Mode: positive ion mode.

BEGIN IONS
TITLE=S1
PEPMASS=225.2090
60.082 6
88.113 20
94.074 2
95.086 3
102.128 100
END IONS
Fragments with one fitting formula: 102.128 C6H16N+, 88.113 C5H14N+, 60.082 C3H10N+. RT = 13.9 min Collision energy 40.

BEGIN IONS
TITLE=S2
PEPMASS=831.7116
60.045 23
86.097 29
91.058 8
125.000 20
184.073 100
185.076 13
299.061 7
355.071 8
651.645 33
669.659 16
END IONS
Losses from the precursor: C6H10O5 to 669.659. Fragments with one fitting formula: 86.097 C5H12N+, 60.045 C2H6NO+. RT = 14.0 min Collision energy 40.

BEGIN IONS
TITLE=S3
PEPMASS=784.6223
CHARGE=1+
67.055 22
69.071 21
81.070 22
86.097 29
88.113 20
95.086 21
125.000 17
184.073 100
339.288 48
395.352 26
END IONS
Ion formula C45H87NO7P+; adduct and structure open. Likely class: Glycerophospholipids. This scan alone may not settle the call. Confidence 0.91. RT = 14.0 min Collision energy 40.

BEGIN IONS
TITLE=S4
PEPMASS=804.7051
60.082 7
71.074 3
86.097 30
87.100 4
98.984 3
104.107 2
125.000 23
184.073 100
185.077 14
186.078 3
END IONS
Fragments with one fitting formula: 86.097 C5H12N+, 60.082 C3H10N+. RT = 14.1 min Collision energy 40.

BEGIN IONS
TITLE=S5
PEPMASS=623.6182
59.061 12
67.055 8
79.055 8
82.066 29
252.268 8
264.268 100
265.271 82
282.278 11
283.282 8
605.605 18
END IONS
Probably Cer 40:1;O2, C40H79NO3, as [M+H]+. The selected precursor is its M+1 isotope peak. Confidence 0.86. RT = 14.1 min Collision energy 40.

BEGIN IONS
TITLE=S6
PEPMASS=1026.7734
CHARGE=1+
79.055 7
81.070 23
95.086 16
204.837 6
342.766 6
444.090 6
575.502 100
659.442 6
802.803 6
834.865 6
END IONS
Fragments with one fitting formula: 95.086 C7H11+, 81.070 C6H9+, 79.055 C6H7+. RT = 14.1 min Collision energy 40.

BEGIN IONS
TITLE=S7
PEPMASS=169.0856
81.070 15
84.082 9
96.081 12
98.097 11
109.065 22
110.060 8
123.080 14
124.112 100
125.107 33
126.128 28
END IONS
Fragments: 123.080 C8H11O+, 109.065 C7H9O+, 81.070 C6H9+. Best ion formula, uncertain: C9H13O3+. May be an in-source fragment. Much of the strong signal is not assigned to this ion. The spectrum may be mixed. RT = 14.5 min Collision energy 40.

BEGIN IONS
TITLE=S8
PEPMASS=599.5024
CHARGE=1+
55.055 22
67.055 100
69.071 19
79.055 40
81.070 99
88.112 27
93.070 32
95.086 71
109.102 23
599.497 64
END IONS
Fragments with one fitting formula: 95.086 C7H11+, 93.070 C7H9+, 81.070 C6H9+, 79.055 C6H7+, 67.055 C5H7+. RT = 14.5 min Collision energy 40.

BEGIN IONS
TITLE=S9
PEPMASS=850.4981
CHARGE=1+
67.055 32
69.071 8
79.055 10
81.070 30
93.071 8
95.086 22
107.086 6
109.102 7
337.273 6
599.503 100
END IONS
Fragments with one fitting formula: 95.086 C7H11+, 93.071 C7H9+, 81.070 C6H9+, 79.055 C6H7+, 67.055 C5H7+. RT = 15.0 min Collision energy 40.

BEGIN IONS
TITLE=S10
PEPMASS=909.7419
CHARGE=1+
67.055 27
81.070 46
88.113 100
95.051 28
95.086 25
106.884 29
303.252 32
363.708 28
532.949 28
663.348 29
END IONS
Fragments with one fitting formula: 95.086 C7H11+, 88.113 C5H14N+, 81.070 C6H9+, 67.055 C5H7+. RT = 15.1 min Collision energy 40.

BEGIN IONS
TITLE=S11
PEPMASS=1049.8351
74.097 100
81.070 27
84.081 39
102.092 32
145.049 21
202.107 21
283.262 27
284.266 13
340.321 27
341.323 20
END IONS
Fragments with one fitting formula: 84.081 C5H10N+, 81.070 C6H9+, 74.097 C4H12N+. Often a marker: 84.081 (lysine or pipecolate immonium); isomers are possible. RT = 15.1 min Collision energy 40.

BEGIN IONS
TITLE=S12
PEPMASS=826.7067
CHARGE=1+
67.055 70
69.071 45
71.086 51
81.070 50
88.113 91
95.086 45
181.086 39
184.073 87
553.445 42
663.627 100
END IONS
Fragments with one fitting formula: 95.086 C7H11+, 88.113 C5H14N+, 81.070 C6H9+, 71.086 C5H11+, 67.055 C5H7+. RT = 15.2 min Collision energy 40.

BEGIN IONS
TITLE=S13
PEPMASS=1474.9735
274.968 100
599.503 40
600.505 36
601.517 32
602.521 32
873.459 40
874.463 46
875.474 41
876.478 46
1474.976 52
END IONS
Ion formula C81H144NaO17P2+; adduct and structure open. The selected precursor is its M+1 isotope peak. RT = 15.3 min Collision energy 40.

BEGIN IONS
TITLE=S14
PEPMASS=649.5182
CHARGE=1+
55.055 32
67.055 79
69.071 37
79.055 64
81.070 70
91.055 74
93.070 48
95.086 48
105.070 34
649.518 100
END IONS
Fragment formulas: 95.086 C7H11+, 93.070 C7H9+, 91.055 C7H7+, 81.070 C6H9+, 79.055 C6H7+, 67.055 C5H7+. Ion C43H69O4+, likely [M+H-H2O]+ of C43H70O5; structure open. Likely class: Glycerolipids. Confidence 0.88. RT = 15.3 min Collision energy 40.

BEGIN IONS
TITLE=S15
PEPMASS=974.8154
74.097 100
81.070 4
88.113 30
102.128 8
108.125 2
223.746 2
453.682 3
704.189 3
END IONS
Best ion formula, uncertain: C63H108NO6+. Likely class: Glycerolipids. Confidence 0.79. RT = 15.3 min Collision energy 40.

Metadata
Sample origin: Mus musculus
Mass spectrometer: Thermo Q Exactive Plus Orbitrap
This injection: time: 2 weeks post-surgery; method: positive ion mode, reversed phase C18; material: heart; genotype: Fgf21 floxed control (wild type); treatment: transverse aortic constriction; sample source: Heart
Data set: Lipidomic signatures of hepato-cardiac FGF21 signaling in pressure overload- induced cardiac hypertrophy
